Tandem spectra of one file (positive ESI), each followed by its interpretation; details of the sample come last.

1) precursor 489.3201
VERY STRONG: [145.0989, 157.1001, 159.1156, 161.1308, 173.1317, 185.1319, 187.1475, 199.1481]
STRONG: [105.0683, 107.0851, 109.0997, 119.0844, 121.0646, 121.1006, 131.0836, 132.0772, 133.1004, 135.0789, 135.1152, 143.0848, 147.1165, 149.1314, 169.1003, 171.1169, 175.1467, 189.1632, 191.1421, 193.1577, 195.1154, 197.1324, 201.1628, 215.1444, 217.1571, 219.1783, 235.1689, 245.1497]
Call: Best ion formula, uncertain: C29H45O6+. (p = 0.65). Eluted at 2.4 min.
Annotated peaks: m/z 235.1689 C15H23O2+; m/z 217.1571 C15H21O+; m/z 201.1628 C15H21+; m/z 199.1481 C15H19+; m/z 197.1324 C15H17+; m/z 195.1154 C15H15+; m/z 193.1577 C13H21O+; m/z 191.1421 C13H19O+; m/z 189.1632 C14H21+; m/z 187.1475 C14H19+; m/z 185.1319 C14H17+; m/z 175.1467 C13H19+; m/z 173.1317 C13H17+; m/z 171.1169 C13H15+; m/z 169.1003 C13H13+; m/z 161.1308 C12H17+; m/z 159.1156 C12H15+; m/z 157.1001 C12H13+; m/z 149.1314 C11H17+; m/z 147.1165 C11H15+; m/z 143.0848 C11H11+; m/z 135.0789 C9H11O+; m/z 133.1004 C10H13+; m/z 121.1006 C9H13+; m/z 121.0646 C8H9O+; m/z 119.0844 C9H11+; m/z 109.0997 C8H13+; m/z 107.0851 C8H11+

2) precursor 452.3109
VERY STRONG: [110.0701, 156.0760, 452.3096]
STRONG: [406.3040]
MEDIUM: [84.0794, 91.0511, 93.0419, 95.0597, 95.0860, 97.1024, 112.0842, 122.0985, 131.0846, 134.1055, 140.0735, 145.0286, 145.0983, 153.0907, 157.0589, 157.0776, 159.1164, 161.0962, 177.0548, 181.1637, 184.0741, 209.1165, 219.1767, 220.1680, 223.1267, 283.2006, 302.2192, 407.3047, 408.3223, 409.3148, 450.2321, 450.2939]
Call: C24H42N3O5+; most likely C24H41N3O5 as [M+H]+. No structure assigned. (p = 0.83). Eluted at 2.3 min.
Annotated peaks: m/z 452.3096 C24H42N3O5+ precursor; m/z 408.3223 C23H42N3O3+ (CO2 lost); m/z 406.3040 C23H40N3O3+ (CH2O2 lost); m/z 283.2006 C15H27N2O3+; m/z 223.1267 C8H19N2O5+; m/z 220.1680 C14H22NO+; m/z 209.1165 C12H17O3+; m/z 184.0741 C12H10NO+; m/z 161.0962 C11H13O+; m/z 159.1164 C12H15+; m/z 156.0760 C6H10N3O2+; m/z 153.0907 C9H13O2+; m/z 145.0286 C9H5O2+; m/z 131.0846 C10H11+; m/z 110.0701 C5H8N3+; m/z 95.0860 C7H11+; m/z 95.0597 C5H7N2+; m/z 84.0794 C5H10N+
Candidates for C24H41N3O5 [M+H]+, with the chance of each: O=C(O)CCCCCCCCCCCCCCCCC(=O)NC(Cc1cnc[nH]1)C(=O)O (in silico) (0.14); O=C(CCCCCCCC1OC1CCCCCCCCO)NC(Cc1cnc[nH]1)C(=O)O (in silico) (0.06); not listed (0.80)

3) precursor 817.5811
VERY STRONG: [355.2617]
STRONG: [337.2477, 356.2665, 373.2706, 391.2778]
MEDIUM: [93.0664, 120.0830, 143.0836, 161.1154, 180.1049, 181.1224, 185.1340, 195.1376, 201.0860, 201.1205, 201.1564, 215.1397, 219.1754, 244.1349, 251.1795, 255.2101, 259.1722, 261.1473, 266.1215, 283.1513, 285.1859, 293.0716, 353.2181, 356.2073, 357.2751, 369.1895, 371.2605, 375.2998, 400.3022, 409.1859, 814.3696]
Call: The ion is C48H81O10+. Some main peaks are unassigned, so the spectrum may be mixed. Eluted at 2.6 min.

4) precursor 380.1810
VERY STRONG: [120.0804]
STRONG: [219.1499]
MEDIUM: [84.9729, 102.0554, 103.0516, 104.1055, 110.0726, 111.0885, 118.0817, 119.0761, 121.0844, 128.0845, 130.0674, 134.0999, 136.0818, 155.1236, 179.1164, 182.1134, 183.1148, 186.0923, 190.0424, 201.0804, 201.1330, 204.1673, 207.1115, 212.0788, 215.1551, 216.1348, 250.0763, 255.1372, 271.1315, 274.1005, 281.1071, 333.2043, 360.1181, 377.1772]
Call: Best ion formula, uncertain: C18H26N3O6+. Eluted at 1.5 min.

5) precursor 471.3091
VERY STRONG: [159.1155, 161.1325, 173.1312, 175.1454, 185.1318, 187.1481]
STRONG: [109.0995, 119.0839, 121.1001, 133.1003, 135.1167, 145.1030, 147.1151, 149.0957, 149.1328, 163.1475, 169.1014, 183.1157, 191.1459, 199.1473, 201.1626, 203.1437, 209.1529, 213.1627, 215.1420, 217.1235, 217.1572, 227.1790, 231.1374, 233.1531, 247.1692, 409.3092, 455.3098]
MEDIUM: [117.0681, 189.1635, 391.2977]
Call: C29H43O5+; most likely C29H42O5 as [M+H]+. No structure assigned. A better scan would help confirm this. (p = 0.79). Eluted at 2.6 min.
Annotated peaks: m/z 409.3092 C28H41O2+ (CH2O3 lost); m/z 391.2977 C28H39O+ (CH4O4 lost); m/z 247.1692 C16H23O2+; m/z 233.1531 C15H21O2+; m/z 231.1374 C15H19O2+; m/z 227.1790 C17H23+; m/z 217.1572 C15H21O+; m/z 215.1420 C15H19O+; m/z 213.1627 C16H21+; m/z 209.1529 C13H21O2+; m/z 201.1626 C15H21+; m/z 199.1473 C15H19+; m/z 189.1635 C14H21+; m/z 187.1481 C14H19+; m/z 185.1318 C14H17+; m/z 183.1157 C14H15+; m/z 173.1312 C13H17+; m/z 169.1014 C13H13+; m/z 163.1475 C12H19+; m/z 161.1325 C12H17+; m/z 159.1155 C12H15+; m/z 149.1328 C11H17+; m/z 149.0957 C10H13O+; m/z 135.1167 C10H15+; m/z 133.1003 C10H13+; m/z 121.1001 C9H13+

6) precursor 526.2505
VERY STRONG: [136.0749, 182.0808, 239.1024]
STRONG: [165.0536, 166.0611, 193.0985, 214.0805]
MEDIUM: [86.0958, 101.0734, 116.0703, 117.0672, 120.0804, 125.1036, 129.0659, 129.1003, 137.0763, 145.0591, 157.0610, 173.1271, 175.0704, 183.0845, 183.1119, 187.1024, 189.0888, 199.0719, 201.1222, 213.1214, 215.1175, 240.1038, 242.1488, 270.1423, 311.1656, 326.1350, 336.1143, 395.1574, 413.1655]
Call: Small ions: 120.0804 C8H10N+, 116.0703 C5H10NO2+, 86.0958 C5H12N+. Commonly read as 120.0804 (phenylalanine immonium), though other structures fit. Eluted at 1.7 min.

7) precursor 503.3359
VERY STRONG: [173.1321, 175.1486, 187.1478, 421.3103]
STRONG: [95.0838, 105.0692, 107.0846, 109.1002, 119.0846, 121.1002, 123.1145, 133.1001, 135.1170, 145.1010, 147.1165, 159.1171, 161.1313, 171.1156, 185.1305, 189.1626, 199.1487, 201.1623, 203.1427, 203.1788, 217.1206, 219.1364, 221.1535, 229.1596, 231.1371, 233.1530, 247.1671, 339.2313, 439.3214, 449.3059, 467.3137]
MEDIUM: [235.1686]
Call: [M+H]+ of C30H46O6; probably ilexgeninA, CC1CCC2(C(=O)O)CCC3(C)C(=CCC4C5(C)CCC(O)C(C)(C(=O)O)C5CCC43C)C2C1(C)O or a near isomer. Likely class: Prenol lipids. (p = 0.71). Eluted at 2.7 min.
Annotated peaks: m/z 467.3137 C30H43O4+ (2 H2O lost); m/z 421.3103 C29H41O2+ (CH6O4 lost); m/z 339.2313 C23H31O2+; m/z 247.1671 C16H23O2+; m/z 235.1686 C15H23O2+; m/z 233.1530 C15H21O2+; m/z 231.1371 C15H19O2+; m/z 221.1535 C14H21O2+; m/z 219.1364 C14H19O2+; m/z 217.1206 C14H17O2+; m/z 203.1788 C15H23+; m/z 203.1427 C14H19O+; m/z 201.1623 C15H21+; m/z 189.1626 C14H21+; m/z 187.1478 C14H19+; m/z 173.1321 C13H17+; m/z 171.1156 C13H15+; m/z 161.1313 C12H17+; m/z 159.1171 C12H15+; m/z 147.1165 C11H15+; m/z 145.1010 C11H13+; m/z 135.1170 C10H15+; m/z 133.1001 C10H13+; m/z 121.1002 C9H13+; m/z 119.0846 C9H11+; m/z 109.1002 C8H13+; m/z 107.0846 C8H11+; m/z 105.0692 C8H9+
Candidates for C30H46O6 [M+H]+, with the chance of each: ilexgeninA, CC1CCC2(C(=O)O)CCC3(C)C(=CCC4C5(C)CCC(O)C(C)(C(=O)O)C5CCC43C)C2C1(C)O (0.11); 16-Hydroxygypsogenic acid, CC1(C)CCC2(C(=O)O)C(O)CC3(C)C(=CCC4C5(C)CCC(O)C(C)(C(=O)O)C5CCC43C)C2C1 (0.05); not listed (0.84)

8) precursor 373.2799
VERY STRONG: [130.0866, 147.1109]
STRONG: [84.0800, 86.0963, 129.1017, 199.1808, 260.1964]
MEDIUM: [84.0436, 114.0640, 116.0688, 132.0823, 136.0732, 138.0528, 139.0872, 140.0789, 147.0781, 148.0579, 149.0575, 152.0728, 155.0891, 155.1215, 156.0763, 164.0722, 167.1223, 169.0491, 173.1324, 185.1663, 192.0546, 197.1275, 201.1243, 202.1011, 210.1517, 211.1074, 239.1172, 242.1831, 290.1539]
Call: [M+H]+ of C18H36N4O4; probably isoleucylisoleucyllysine, CCC(C)C(N)C(=O)NC(C(=O)NC(CCCCN)C(=O)O)C(C)CC or a near isomer. Eluted at 0.7 min.

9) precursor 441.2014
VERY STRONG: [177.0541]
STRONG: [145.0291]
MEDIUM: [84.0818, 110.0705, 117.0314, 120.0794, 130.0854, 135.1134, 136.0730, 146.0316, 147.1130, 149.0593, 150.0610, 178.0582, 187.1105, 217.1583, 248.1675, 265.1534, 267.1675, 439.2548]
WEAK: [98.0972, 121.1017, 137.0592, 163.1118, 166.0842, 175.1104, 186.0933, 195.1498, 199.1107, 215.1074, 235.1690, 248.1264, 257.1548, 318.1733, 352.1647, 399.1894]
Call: Tentatively Diferuloyl putrescine, COc1cc(C=CC(=O)NCCCCNC(=O)C=Cc2ccc(O)c(OC)c2)ccc1O or a related isomer (C24H28N2O6, [M+H]+). (p = 0.64). Eluted at 2.2 min.
Annotated peaks: m/z 399.1894 C22H27N2O5+ (C2H2O lost); m/z 265.1534 C14H21N2O3+; m/z 248.1264 C14H18NO3+; m/z 235.1690 C15H23O2+; m/z 217.1583 C15H21O+; m/z 199.1107 C14H15O+; m/z 187.1105 C13H15O+; m/z 177.0541 C10H9O3+; m/z 175.1104 C12H15O+; m/z 163.1118 C11H15O+; m/z 149.0593 C9H9O2+; m/z 147.1130 C6H15N2O2+; m/z 137.0592 C8H9O2+; m/z 130.0854 C6H12NO2+; m/z 120.0794 C8H10N+
Candidates for C24H28N2O6 [M+H]+, with the chance of each: Diferuloyl putrescine, COc1cc(C=CC(=O)NCCCCNC(=O)C=Cc2ccc(O)c(OC)c2)ccc1O (0.45); not listed (0.55)

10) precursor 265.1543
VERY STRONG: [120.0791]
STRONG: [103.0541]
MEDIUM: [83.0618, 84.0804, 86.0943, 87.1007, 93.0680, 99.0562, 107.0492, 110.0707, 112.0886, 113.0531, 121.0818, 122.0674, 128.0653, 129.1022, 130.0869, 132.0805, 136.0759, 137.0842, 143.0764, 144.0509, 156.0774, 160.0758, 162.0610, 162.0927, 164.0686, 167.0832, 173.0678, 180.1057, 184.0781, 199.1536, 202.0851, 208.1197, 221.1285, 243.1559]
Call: C14H21N2O3+; most likely C14H20N2O3 as [M+H]+. No structure assigned. Eluted at 1.6 min.

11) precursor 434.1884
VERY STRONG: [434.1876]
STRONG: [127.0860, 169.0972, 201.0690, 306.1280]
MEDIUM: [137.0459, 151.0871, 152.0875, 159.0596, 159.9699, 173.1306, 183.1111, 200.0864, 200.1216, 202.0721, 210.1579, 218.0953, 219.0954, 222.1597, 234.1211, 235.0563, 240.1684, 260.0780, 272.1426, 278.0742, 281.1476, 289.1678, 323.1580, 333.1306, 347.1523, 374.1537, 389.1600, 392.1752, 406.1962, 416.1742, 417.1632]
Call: C17H32N5O4S2+; most likely C17H31N5O4S2 as [M+H]+. No structure assigned. A better scan would help confirm this. (p = 0.81). Eluted at 0.5 min.
Annotated peaks: m/z 434.1876 C17H32N5O4S2+ precursor; m/z 392.1752 C15H30N5O3S2+ (C2H2O lost); m/z 374.1537 C16H28N3O3S2+ (CH4N2O lost); m/z 347.1523 C17H23N4O2S+ (H9NO2S lost); m/z 306.1280 C12H24N3O2S2+; m/z 289.1678 C12H25N4O2S+; m/z 281.1476 C14H21N2O4+; m/z 240.1684 C12H22N3O2+; m/z 222.1597 C12H20N3O+; m/z 200.1216 C9H18N3S+; m/z 169.0972 C8H13N2O2+; m/z 159.9699 C4H2NO4S+; m/z 137.0459 C5H5N4O+; m/z 127.0860 C6H11N2O+

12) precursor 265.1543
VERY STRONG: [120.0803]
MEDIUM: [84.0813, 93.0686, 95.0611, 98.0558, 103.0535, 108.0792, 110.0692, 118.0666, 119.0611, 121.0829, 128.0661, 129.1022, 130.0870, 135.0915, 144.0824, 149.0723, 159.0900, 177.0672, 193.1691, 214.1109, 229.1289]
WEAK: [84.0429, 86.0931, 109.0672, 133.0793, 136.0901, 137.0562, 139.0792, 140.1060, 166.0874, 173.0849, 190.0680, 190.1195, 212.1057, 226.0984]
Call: C14H21N2O3+; most likely C14H20N2O3 as [M+H]+. No structure assigned. Likely class: Carboxylic acids and derivatives. (p = 0.86). Eluted at 1.8 min.
Annotated peaks: m/z 212.1057 C14H14NO+ (2 H2O + NH3 lost); m/z 193.1691 C12H21N2+ (C2O3 lost); m/z 140.1060 C8H14NO+; m/z 135.0915 C8H11N2+; m/z 129.1022 C6H13N2O+; m/z 120.0803 C8H10N+; m/z 103.0535 C8H7+; m/z 93.0686 C7H9+; m/z 84.0813 C5H10N+

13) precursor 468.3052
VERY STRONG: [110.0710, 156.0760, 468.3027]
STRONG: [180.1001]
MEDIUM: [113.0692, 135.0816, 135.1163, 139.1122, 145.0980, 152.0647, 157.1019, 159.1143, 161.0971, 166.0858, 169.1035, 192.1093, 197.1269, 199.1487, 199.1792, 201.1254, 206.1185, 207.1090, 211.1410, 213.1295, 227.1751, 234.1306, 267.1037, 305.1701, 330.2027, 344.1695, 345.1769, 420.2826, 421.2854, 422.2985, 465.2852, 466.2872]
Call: Best ion formula, uncertain: C24H42N3O6+. A better scan would help confirm this. (p = 0.77). Eluted at 2.2 min.
Annotated peaks: m/z 468.3027 C24H42N3O6+ precursor; m/z 422.2985 C23H40N3O4+ (CH2O2 lost); m/z 420.2826 C23H38N3O4+ (CH4O2 lost); m/z 305.1701 C13H25N2O6+; m/z 227.1751 C12H23N2O2+; m/z 199.1792 C11H23N2O+; m/z 197.1269 C10H17N2O2+; m/z 166.0858 C9H12NO2+; m/z 156.0760 C6H10N3O2+; m/z 135.1163 C10H15+; m/z 110.0710 C5H8N3+

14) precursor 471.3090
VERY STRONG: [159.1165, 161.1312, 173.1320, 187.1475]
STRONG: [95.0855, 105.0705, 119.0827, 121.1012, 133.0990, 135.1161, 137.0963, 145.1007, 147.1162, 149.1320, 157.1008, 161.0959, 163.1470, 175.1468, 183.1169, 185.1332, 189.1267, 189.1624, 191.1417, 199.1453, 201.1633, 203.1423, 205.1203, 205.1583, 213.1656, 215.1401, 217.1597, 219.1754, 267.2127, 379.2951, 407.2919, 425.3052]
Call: Best ion formula, uncertain: C29H43O5+. (p = 0.50). Eluted at 2.6 min.
Annotated peaks: m/z 425.3052 C28H41O3+ (CH2O2 lost); m/z 407.2919 C28H39O2+ (CH2O2 + H2O lost); m/z 205.1583 C14H21O+; m/z 205.1203 C13H17O2+; m/z 203.1423 C14H19O+; m/z 201.1633 C15H21+; m/z 191.1417 C13H19O+; m/z 189.1624 C14H21+; m/z 189.1267 C13H17O+; m/z 187.1475 C14H19+; m/z 183.1169 C14H15+; m/z 175.1468 C13H19+; m/z 173.1320 C13H17+; m/z 163.1470 C12H19+; m/z 161.1312 C12H17+; m/z 161.0959 C11H13O+; m/z 159.1165 C12H15+; m/z 157.1008 C12H13+; m/z 149.1320 C11H17+; m/z 147.1162 C11H15+; m/z 145.1007 C11H13+; m/z 137.0963 C9H13O+; m/z 135.1161 C10H15+; m/z 121.1012 C9H13+; m/z 95.0855 C7H11+

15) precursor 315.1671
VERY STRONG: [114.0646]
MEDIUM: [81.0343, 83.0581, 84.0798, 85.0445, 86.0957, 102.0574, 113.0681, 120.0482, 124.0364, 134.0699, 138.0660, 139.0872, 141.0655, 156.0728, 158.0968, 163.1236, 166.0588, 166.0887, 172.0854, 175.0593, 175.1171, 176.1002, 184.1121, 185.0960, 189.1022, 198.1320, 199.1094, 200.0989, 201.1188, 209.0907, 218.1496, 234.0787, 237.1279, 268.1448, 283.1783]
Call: Small ions: 141.0655 C6H9N2O2+, 134.0699 C7H8N3+, 86.0957 C5H12N+, 84.0798 C5H10N+. Eluted at 0.9 min.

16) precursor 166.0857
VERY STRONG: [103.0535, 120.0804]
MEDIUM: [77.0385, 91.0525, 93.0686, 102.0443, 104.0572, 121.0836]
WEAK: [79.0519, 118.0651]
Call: [M+H]+ of C9H11NO2; best candidate, uncertain: Phenylalanine, NC(Cc1ccccc1)C(=O)O. (p = 0.67). Eluted at 0.5 min.
Annotated peaks: m/z 120.0804 C8H10N+ (CH2O2 lost); m/z 118.0651 C8H8N+ (CH4O2 lost); m/z 103.0535 C8H7+ (CH5NO2 lost); m/z 93.0686 C7H9+ (C2H3NO2 lost); m/z 77.0385 C6H5+ (C3H7NO2 lost)
Candidates for C9H11NO2 [M+H]+, with the chance of each: Phenylalanine, NC(Cc1ccccc1)C(=O)O (0.67); not listed (0.33)

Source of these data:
Organism: Mus musculus
MS platform: impact
Material: feces
Genotype: ApoE knockout
Project: ApoE-Knockout Mice Hypoxia Antibiotics
Repository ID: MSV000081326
